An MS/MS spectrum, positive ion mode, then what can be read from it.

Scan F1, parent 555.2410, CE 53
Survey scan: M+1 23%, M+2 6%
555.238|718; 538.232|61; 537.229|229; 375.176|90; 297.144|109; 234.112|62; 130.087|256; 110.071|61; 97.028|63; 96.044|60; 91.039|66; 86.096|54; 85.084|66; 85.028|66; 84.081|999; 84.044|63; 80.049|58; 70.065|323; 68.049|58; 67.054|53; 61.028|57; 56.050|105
Neutral losses: H2O to 537.229. Small ions: 130.087 C6H12NO2+, 110.071 C5H8N3+, 97.028 C5H5O2+, 96.044 C5H6NO+, 91.039 C3H7O3+, 86.096 C5H12N+, 85.028 C4H5O2+, 84.081 C5H10N+, 84.044 C4H6NO+, 80.049 C5H6N+, 70.065 C4H8N+, 68.049 C4H6N+, 67.054 C5H7+, 61.028 C2H5O2+, 56.050 C3H6N+. Ranked ion formulas (unconfirmed): C25H40N4O6PS+ (score 0.47, explains 93%). RT 16.9 min.

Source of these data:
Source given for the study: Mus musculus
Acquired on: Thermo Q Exactive Orbitrap
Sample metadata: material: Feces; chromatography: HILIC; Merck SeQuant ZIC-pHILIC (150 x 2.1mm,5um)
Dataset: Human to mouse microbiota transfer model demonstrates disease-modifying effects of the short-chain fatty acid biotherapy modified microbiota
